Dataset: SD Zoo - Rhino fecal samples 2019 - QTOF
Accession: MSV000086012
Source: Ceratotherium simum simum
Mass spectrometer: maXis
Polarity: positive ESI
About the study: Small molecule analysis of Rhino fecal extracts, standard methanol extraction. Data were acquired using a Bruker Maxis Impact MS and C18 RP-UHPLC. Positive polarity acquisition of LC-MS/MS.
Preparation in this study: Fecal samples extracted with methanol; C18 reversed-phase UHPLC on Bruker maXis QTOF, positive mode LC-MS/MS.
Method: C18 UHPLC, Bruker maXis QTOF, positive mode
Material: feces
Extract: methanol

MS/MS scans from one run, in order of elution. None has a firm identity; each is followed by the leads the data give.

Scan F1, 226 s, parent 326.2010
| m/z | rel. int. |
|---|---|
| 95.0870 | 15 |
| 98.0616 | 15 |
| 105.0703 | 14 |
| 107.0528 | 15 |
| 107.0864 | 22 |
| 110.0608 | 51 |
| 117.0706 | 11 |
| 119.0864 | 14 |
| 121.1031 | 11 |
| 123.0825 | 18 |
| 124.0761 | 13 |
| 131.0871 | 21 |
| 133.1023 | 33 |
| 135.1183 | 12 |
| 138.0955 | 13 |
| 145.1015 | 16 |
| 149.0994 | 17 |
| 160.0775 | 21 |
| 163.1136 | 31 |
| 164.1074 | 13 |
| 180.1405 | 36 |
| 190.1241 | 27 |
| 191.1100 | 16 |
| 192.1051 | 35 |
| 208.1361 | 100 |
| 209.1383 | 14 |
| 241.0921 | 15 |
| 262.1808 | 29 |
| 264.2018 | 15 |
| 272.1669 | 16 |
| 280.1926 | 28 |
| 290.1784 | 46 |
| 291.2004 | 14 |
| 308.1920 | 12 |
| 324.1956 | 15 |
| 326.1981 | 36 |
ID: Neutral losses: H2O to 308.1920, 2 H2O to 290.1784. Fragments with one fitting formula: 145.1015 C11H13+, 135.1183 C10H15+, 133.1023 C10H13+, 119.0864 C9H11+, 117.0706 C9H9+, 110.0608 C6H8NO+, 107.0864 C8H11+, 105.0703 C8H9+.

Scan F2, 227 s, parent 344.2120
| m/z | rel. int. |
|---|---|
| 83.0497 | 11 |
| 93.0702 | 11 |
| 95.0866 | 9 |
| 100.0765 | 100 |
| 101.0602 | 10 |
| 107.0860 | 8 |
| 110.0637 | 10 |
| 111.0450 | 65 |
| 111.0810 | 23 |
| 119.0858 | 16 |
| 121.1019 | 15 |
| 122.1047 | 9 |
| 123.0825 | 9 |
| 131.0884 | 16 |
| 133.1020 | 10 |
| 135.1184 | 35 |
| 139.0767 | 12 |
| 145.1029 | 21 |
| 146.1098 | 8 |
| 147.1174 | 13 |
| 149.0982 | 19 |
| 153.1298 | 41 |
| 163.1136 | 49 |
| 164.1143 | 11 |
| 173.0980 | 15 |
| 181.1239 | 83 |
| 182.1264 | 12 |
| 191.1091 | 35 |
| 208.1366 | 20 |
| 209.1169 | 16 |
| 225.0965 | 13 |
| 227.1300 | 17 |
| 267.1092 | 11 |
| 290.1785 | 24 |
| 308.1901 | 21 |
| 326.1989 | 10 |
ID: Neutral losses: 2 H2O to 308.1901. Fragments with one fitting formula: 147.1174 C11H15+, 133.1020 C10H13+, 121.1019 C9H13+, 119.0858 C9H11+, 111.0450 C6H7O2+, 107.0860 C8H11+, 100.0765 C5H10NO+, 95.0866 C7H11+, 93.0702 C7H9+.

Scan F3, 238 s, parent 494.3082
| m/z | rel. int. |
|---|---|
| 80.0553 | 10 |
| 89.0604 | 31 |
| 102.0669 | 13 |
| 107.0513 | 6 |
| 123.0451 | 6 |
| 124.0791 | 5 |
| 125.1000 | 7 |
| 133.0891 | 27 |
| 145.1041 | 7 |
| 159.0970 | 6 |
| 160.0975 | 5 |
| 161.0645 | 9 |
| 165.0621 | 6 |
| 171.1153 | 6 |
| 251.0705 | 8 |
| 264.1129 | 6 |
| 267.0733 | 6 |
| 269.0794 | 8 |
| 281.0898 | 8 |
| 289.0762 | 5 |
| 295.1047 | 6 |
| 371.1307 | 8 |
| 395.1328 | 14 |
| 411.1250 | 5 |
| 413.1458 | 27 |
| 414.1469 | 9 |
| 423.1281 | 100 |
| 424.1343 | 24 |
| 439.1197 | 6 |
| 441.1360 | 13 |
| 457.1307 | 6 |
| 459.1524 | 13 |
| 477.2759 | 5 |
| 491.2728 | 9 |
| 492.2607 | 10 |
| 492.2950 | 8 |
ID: Fragments with one fitting formula: 123.0451 C7H7O2+, 89.0604 C4H9O2+.
